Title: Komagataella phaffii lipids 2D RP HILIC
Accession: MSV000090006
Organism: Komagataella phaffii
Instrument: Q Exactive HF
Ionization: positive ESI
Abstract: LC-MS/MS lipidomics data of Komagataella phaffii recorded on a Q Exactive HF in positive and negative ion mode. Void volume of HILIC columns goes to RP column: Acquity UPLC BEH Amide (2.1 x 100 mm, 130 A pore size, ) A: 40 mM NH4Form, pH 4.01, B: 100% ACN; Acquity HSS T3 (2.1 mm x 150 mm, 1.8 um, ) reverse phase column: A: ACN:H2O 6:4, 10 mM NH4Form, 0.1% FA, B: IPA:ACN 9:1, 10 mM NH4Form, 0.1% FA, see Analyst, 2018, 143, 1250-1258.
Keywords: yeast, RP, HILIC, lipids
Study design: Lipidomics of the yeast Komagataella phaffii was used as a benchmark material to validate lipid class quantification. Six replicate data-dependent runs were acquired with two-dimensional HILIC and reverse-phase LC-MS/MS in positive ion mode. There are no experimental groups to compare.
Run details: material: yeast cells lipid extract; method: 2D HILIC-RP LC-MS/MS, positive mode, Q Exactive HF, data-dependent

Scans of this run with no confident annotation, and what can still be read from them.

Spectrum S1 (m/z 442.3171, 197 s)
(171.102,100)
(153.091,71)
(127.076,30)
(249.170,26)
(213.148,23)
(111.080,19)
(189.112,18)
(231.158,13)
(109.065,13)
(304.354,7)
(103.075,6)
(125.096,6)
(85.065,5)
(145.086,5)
Best ion formula, uncertain: C24H44NO6+. Estimated probability 0.83.
Peak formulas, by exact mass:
- 249.170: C12H25O5+
- 231.158: C12H23O4+
- 213.148: C12H21O3+
- 189.112: C9H17O4+
- 171.102: C9H15O3+
- 153.091: C9H13O2+
- 145.086: C7H13O3+
- 127.076: C7H11O2+
- 125.096: C8H13O+
- 111.080: C7H11O+
- 109.065: C7H9O+
- 103.075: C5H11O2+
- 85.065: C5H9O+

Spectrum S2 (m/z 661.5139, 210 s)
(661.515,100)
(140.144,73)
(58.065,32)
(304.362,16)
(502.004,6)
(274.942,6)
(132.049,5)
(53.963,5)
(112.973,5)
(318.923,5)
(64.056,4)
By mass alone: 140.144 C9H18N+, 58.065 C3H8N+. No confident formula. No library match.

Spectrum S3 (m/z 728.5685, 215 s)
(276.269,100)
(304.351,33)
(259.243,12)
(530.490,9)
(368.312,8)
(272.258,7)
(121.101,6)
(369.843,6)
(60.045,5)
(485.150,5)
Best ion formula, uncertain: C41H78NO9+. Likely class: Sphingolipids. Estimated probability 0.85.
Peak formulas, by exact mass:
- 276.269: C19H34N+
- 272.258: C16H34NO2+
- 259.243: C19H31+
- 121.101: C9H13+
- 60.045: C2H6NO+

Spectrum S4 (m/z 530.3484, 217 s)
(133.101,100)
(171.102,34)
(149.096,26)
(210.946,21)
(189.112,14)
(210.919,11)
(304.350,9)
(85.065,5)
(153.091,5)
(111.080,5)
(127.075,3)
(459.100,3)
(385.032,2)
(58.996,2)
Ion C31H48NO6+, likely [M+NH4]+ of C31H44O6; structure open. Likely class: Benzene and substituted derivatives. Estimated probability 0.85.
Peak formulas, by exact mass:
- 189.112: C9H17O4+
- 171.102: C9H15O3+
- 153.091: C9H13O2+
- 149.096: C10H13O+
- 133.101: C10H13+
- 111.080: C7H11O+
- 85.065: C5H9O+

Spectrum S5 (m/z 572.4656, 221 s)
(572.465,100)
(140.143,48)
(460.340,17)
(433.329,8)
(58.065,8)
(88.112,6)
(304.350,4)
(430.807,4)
By mass alone: 140.143 C9H18N+, 88.112 C5H14N+, 58.065 C3H8N+. No confident formula. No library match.

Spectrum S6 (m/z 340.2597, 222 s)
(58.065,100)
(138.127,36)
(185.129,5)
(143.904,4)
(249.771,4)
Ion C18H34N3O3+, likely [M+H]+ of C18H33N3O3; structure open. Estimated probability 0.82.
Peak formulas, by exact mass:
- 185.129: C9H17N2O2+
- 138.127: C9H16N+
- 58.065: C3H8N+

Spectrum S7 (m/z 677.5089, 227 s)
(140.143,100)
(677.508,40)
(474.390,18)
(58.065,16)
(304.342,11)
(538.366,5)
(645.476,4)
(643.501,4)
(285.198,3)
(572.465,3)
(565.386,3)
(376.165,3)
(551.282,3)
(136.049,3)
By mass alone: 140.143 C9H18N+, 58.065 C3H8N+. No confident formula. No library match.

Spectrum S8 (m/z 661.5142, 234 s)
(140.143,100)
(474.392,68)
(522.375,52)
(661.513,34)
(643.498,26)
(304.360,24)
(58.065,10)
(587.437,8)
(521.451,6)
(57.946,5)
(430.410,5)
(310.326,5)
By mass alone: 140.143 C9H18N+, 58.065 C3H8N+. No confident formula. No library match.

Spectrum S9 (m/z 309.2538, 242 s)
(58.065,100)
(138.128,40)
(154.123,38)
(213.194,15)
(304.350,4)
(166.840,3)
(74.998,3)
Best ion formula, uncertain: C18H33N2O2+. Estimated probability 0.53.
Peak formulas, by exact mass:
- 154.123: C9H16NO+
- 138.128: C9H16N+
- 58.065: C3H8N+

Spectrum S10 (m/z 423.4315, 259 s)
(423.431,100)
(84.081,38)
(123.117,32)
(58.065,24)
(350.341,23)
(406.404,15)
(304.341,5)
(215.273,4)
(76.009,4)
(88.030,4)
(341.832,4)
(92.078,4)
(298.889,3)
[M+H]+ of C27H54N2O; probably N-(2,2,6,6-tetramethylpiperidin-4-yl)octadecanamide, CCCCCCCCCCCCCCCCCC(=O)NC1CC(C)(C)NC(C)(C)C1 or a near isomer. Likely class: Fatty Acyls. Estimated probability 0.74.
Peak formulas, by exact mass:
- 423.431: C27H55N2O+ (precursor)
- 406.404: C27H52NO+
- 350.341: C23H44NO+
- 123.117: C9H15+
- 84.081: C5H10N+
- 58.065: C3H8N+
Chance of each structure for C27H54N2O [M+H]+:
- N-(2,2,6,6-tetramethylpiperidin-4-yl)octadecanamide, CCCCCCCCCCCCCCCCCC(=O)NC1CC(C)(C)NC(C)(C)C1 (0.74)
- not listed (0.26)

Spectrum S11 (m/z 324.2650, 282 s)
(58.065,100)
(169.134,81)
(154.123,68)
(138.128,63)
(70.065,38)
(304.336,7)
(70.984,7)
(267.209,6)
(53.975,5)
Best ion formula, uncertain: C18H34N3O2+. Estimated probability 0.78.
Peak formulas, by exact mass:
- 169.134: C9H17N2O+
- 154.123: C9H16NO+
- 138.128: C9H16N+
- 70.065: C4H8N+
- 58.065: C3H8N+

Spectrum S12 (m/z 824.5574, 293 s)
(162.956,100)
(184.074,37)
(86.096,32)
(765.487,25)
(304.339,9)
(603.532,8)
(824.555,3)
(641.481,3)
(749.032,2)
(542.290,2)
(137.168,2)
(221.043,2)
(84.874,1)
Precursor loses C3H9N to 765.487. By mass alone: 86.096 C5H12N+. No confident formula. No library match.

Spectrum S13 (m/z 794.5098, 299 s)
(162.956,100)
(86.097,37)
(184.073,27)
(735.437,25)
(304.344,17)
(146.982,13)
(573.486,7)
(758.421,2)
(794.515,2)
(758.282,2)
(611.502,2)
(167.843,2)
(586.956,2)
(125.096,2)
Probably PC 34:3, C42H78NO8P, as [M+K]+. Estimated probability 0.76.
Peak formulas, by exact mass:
- 794.515: C42H78KNO8P+ (precursor)
- 735.437: C39H69KO8P+
- 573.486: C37H65O4+
- 162.956: C2H5KO4P+
- 86.097: C5H12N+

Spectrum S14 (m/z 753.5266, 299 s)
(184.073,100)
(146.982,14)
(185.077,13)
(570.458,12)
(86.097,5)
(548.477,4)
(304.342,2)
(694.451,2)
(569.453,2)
Best ion formula, uncertain: C40H76NNaO8P+. Likely class: Glycerophospholipids. The selected precursor is its M+1 isotope peak. Estimated probability 0.86.

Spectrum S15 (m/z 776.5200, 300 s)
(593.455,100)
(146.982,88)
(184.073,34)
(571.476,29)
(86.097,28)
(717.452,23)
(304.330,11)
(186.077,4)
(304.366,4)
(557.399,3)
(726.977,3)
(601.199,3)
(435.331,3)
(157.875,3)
A weak lead: PC 34:4, C42H76NO8P, [M+Na]+. Estimated probability 0.51.
Peak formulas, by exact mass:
- 146.982: C2H5NaO4P+
- 86.097: C5H12N+

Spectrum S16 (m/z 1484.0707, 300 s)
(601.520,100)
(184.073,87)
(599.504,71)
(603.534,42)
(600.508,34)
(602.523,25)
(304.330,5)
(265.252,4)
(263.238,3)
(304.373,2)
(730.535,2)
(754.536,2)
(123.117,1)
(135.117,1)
Composition C82H153N2O16P2+; not identified further. Another ion of the same compound would help confirm this. Some main peaks are unassigned, so the spectrum may be mixed.

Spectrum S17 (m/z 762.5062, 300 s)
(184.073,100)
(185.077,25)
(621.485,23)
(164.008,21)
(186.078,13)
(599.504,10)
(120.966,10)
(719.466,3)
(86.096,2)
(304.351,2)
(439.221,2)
Best ion formula, uncertain: C41H74NNaO8P+. Likely class: Glycerophospholipids. Estimated probability 0.74.
Peak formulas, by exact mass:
- 621.485: C39H66NaO4+
- 164.008: C2H8NNaO4P+

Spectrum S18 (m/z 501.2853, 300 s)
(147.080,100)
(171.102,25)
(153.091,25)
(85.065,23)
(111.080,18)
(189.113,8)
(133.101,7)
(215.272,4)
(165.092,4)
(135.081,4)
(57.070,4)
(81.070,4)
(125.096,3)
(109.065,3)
[M+H]+ of C29H40O7; a weak lead is CCCc1ccc(C2OC(C(O)CO)C3OC(c4ccc(CCOC)cc4)OC(CCC)C3O2)cc1 or something close to it. Likely class: Benzene and substituted derivatives. Estimated probability 0.51.
Peak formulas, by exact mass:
- 189.113: C9H17O4+
- 171.102: C9H15O3+
- 165.092: C10H13O2+
- 153.091: C9H13O2+
- 147.080: C10H11O+
- 133.101: C10H13+
- 111.080: C7H11O+
- 85.065: C5H9O+
Chance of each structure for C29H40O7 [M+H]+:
- CCCc1ccc(C2OC(C(O)CO)C3OC(c4ccc(CCCO)cc4)OC(CCC)C3O2)cc1 (in silico) (0.09)
- CCCc1ccc(C2OC(C(O)CO)C3OC(c4ccc(CCOC)cc4)OC(CCC)C3O2)cc1 (0.03)
- not listed (0.88)

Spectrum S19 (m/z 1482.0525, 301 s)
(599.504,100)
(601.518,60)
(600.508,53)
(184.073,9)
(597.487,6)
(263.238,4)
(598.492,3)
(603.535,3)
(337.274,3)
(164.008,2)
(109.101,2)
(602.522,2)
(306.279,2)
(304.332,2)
Best ion formula, uncertain: C80H152N2NaO16P2+. Another ion of the same compound would help confirm this. Some main peaks are unassigned, so the spectrum may be mixed.

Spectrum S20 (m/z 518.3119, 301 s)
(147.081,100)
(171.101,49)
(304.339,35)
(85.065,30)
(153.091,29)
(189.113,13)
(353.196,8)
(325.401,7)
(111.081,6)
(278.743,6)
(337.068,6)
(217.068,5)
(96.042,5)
Best ion formula, uncertain: C29H44NO7+. Another ion of the same compound would help confirm this. Estimated probability 0.80.
Peak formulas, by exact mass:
- 353.196: C19H29O6+
- 189.113: C9H17O4+
- 171.101: C9H15O3+
- 153.091: C9H13O2+
- 147.081: C10H11O+
- 111.081: C7H11O+
- 85.065: C5H9O+

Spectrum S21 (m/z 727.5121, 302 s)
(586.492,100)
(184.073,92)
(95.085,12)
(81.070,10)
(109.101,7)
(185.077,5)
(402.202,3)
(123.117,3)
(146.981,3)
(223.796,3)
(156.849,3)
Composition C40H73NO8P+; not identified further. Likely class: Glycerophospholipids. The selected precursor is its M+1 isotope peak. Estimated probability 0.92.

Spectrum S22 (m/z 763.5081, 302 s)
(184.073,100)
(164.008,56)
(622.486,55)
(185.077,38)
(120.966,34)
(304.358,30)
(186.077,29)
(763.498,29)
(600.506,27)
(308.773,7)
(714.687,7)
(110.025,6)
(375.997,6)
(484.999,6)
Best ion formula, uncertain: C41H74NNaO8P+. The selected precursor is its M+1 isotope peak. Estimated probability 0.72.

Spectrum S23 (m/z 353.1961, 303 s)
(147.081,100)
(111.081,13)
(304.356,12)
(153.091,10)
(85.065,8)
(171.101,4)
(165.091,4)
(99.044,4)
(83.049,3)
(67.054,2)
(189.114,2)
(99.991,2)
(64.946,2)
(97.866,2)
Ion C19H29O6+, likely [M+H]+ of C19H28O6; structure open. Estimated probability 0.88.
Peak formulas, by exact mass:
- 171.101: C9H15O3+
- 153.091: C9H13O2+
- 147.081: C10H11O+
- 111.081: C7H11O+
- 85.065: C5H9O+

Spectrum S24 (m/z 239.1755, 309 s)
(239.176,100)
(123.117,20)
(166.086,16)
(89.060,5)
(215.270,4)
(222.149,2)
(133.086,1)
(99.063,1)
[M+H]+ of C13H22N2O2; best candidate, uncertain: 1-(2,2,6,6-tetramethylpiperidin-4-yl)pyrrolidine-2,5-dione, CC1(C)CC(N2C(=O)CCC2=O)CC(C)(C)N1. Estimated probability 0.52.
Peak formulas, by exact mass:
- 239.176: C13H23N2O2+ (precursor)
- 222.149: C13H20NO2+
- 166.086: C9H12NO2+
- 123.117: C9H15+
Chance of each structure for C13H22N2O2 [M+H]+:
- 1-(2,2,6,6-tetramethylpiperidin-4-yl)pyrrolidine-2,5-dione, CC1(C)CC(N2C(=O)CCC2=O)CC(C)(C)N1 (0.52)
- not listed (0.48)

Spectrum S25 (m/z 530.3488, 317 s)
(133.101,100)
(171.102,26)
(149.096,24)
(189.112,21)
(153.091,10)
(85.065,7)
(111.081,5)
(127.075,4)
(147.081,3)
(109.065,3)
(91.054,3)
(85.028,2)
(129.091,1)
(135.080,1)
Ion C31H48NO6+, likely [M+NH4]+ of C31H44O6; structure open. Likely class: Benzene and substituted derivatives. Estimated probability 0.89.
Peak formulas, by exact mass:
- 189.112: C9H17O4+
- 171.102: C9H15O3+
- 153.091: C9H13O2+
- 149.096: C10H13O+
- 133.101: C10H13+
- 111.081: C7H11O+
- 85.065: C5H9O+

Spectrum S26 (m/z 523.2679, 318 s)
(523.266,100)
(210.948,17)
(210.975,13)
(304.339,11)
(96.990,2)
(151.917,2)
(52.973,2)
Best ion formula, uncertain: C29H40NaO7+. Another ion of the same compound would help confirm this.

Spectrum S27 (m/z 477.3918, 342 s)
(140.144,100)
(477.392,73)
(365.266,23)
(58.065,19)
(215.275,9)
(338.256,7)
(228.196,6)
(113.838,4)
By mass alone: 140.144 C9H18N+, 58.065 C3H8N+. No confident formula. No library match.

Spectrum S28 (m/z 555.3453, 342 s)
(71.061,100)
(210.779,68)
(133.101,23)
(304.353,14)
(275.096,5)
By mass alone: 133.101 C10H13+, 71.061 C3H7N2+. No confident formula. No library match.

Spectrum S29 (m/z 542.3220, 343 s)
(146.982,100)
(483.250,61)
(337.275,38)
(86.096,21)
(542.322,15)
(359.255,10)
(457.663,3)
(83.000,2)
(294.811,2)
Ion C26H50NNaO7P+, likely [M+Na]+ of C26H50NO7P; structure open. Likely class: Glycerophospholipids. Estimated probability 0.96.
Peak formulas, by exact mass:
- 542.322: C26H50NNaO7P+ (precursor)
- 483.250: C23H41NaO7P+
- 359.255: C21H36NaO3+
- 337.275: C21H37O3+
- 146.982: C2H5NaO4P+
- 86.096: C5H12N+
